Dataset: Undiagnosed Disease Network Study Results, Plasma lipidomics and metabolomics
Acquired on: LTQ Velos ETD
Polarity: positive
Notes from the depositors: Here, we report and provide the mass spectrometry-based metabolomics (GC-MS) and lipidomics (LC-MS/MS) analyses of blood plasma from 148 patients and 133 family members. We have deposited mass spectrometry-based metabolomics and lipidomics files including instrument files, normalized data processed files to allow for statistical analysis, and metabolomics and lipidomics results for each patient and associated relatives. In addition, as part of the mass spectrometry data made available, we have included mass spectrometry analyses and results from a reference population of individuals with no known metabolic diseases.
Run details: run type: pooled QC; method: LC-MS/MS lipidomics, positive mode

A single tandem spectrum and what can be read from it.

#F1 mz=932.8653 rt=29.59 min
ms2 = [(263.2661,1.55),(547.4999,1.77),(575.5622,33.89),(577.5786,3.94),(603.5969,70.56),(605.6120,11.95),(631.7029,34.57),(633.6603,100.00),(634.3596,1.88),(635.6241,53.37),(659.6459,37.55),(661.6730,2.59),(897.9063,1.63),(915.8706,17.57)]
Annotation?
Best ion formula, uncertain: C59H114NO6+. A better scan would help confirm this.
